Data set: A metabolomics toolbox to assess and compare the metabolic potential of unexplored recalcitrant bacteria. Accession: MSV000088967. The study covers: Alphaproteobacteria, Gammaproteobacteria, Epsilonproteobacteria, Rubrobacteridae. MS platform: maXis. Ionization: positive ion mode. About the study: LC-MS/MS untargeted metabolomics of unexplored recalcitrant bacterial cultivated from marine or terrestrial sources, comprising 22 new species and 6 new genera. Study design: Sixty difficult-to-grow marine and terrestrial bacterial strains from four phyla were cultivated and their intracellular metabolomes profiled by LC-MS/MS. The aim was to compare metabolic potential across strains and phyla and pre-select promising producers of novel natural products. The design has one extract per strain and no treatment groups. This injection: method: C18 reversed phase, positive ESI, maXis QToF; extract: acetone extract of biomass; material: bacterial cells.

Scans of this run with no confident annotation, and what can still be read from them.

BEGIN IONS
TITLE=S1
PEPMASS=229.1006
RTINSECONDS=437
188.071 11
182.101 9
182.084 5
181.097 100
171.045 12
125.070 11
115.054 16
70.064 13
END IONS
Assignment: [M+H]+ of C10H16N2O2S; a weak lead is cyclo(methionylpropyl), CSCCC1NC(=O)C2CCCN2C1=O or something close to it. Confidence 0.57.
Peak assignments: m/z 115.054 C9H7+ | m/z 125.070 C6H9N2O+ | m/z 181.097 C9H13N2O2+ (loss of CH4S)
Ranked candidates for C10H16N2O2S [M+H]+: cyclo(methionylpropyl), CSCCC1NC(=O)C2CCCN2C1=O, p=57% | other, p=43%

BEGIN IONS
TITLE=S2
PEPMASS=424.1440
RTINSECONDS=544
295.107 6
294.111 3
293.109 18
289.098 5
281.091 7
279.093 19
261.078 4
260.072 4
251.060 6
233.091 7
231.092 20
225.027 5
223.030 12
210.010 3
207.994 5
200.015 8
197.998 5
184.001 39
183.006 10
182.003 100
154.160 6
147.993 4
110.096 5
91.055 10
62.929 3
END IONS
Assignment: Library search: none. Formula: undetermined. By mass alone: 154.160 C10H20N+, 91.055 C7H7+.

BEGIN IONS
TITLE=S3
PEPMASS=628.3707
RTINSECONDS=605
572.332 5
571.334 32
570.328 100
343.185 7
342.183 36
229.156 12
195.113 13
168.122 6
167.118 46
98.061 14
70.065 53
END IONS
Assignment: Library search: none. Formula: undetermined. By mass alone: 167.118 C9H15N2O+, 98.061 C5H8NO+, 70.065 C4H8N+. Often a marker: 70.065 (proline immonium); isomers are possible.

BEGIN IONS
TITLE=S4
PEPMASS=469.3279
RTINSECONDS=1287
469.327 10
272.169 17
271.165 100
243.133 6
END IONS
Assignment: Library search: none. Candidate ion formulas, none certain: C25H45N2O6+ 0.32.

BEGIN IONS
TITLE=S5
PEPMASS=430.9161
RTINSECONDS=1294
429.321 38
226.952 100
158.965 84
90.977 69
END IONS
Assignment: Reads as inorganic or metal-containing ion. Confidence 0.80.
